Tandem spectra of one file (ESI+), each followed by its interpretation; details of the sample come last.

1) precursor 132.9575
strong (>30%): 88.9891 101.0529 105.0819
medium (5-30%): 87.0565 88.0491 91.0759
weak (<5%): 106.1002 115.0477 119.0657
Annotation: Reads as inorganic or metal-containing ion. This scan alone may not settle the call. Retention time: 10.4 min.

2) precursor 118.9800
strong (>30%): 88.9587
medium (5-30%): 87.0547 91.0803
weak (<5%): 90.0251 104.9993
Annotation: Reads as inorganic or metal-containing ion. This scan alone may not settle the call. Retention time: 10.4 min.

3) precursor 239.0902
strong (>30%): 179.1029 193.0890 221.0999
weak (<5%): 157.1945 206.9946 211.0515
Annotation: Ion formula probably C12H15O5+. This scan alone may not settle the call. Some main peaks are unassigned, so the spectrum may be mixed. Retention time: 10.4 min.

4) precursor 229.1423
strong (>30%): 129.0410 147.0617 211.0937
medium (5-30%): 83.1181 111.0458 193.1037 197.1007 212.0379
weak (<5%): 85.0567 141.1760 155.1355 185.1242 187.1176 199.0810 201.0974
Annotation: Ion formula C12H21O4+; adduct and structure open. This scan alone may not settle the call. Some main peaks are unassigned, so the spectrum may be mixed. Retention time: 10.5 min.

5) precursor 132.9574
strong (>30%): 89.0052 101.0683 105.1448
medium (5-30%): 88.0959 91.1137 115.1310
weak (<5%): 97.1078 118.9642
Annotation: Reads as inorganic or metal-containing ion. This scan alone may not settle the call. Retention time: 10.5 min.

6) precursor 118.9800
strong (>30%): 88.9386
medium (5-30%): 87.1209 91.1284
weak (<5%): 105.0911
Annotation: Reads as inorganic or metal-containing ion. This scan alone may not settle the call. Retention time: 10.5 min.

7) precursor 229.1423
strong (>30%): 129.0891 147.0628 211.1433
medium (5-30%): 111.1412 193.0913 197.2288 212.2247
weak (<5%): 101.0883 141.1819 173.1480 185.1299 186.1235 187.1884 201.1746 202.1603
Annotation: Ion formula probably C12H21O4+. This scan alone may not settle the call. Some main peaks are unassigned, so the spectrum may be mixed. Retention time: 10.5 min.

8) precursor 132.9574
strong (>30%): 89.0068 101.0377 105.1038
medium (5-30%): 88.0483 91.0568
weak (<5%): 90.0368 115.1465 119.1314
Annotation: Reads as inorganic or metal-containing ion. This scan alone may not settle the call. Retention time: 10.5 min.

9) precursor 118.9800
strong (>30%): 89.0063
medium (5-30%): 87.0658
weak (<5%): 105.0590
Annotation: Reads as inorganic or metal-containing ion. This scan alone may not settle the call. Retention time: 10.5 min.

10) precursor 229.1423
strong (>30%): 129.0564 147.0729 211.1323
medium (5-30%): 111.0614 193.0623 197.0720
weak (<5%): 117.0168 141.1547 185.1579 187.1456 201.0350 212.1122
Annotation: Ion formula probably C12H21O4+. This scan alone may not settle the call. Retention time: 10.5 min.
Peak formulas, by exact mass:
- 211.1323 = C12H19O3+ (H2O lost)

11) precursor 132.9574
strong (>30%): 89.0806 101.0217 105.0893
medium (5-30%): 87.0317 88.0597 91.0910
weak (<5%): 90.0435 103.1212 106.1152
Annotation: Reads as inorganic or metal-containing ion. This scan alone may not settle the call. Retention time: 10.5 min.

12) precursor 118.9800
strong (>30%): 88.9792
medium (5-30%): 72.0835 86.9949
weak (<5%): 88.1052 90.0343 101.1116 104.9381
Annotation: Reads as inorganic or metal-containing ion. This scan alone may not settle the call. Retention time: 10.5 min.

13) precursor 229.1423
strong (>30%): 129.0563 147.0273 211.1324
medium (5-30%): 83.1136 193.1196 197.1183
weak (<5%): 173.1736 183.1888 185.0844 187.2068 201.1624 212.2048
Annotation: Ion C12H21O4+, likely [M+H]+ of C12H20O4; structure open. This scan alone may not settle the call. Retention time: 10.5 min.
Peak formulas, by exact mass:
- 197.1183 = C11H17O3+ (CH4O lost)
- 211.1324 = C12H19O3+ (H2O lost)

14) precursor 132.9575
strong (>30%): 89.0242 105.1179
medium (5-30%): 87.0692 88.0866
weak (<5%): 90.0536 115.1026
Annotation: Reads as inorganic or metal-containing ion. This scan alone may not settle the call. Retention time: 10.5 min.

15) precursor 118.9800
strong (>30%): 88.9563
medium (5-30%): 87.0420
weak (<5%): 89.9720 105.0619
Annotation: Reads as inorganic or metal-containing ion. This scan alone may not settle the call. Retention time: 10.5 min.

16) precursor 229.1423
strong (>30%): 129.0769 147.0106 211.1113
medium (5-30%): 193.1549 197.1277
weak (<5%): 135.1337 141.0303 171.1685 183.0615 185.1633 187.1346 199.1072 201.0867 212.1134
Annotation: Ion formula probably C12H21O4+. This scan alone may not settle the call. Some main peaks are unassigned, so the spectrum may be mixed. Retention time: 10.5 min.

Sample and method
Source: Homo sapiens
MS platform: LTQ Orbitrap Velos (Thermo Scientific)
Sample: material: maternal plasma
Project: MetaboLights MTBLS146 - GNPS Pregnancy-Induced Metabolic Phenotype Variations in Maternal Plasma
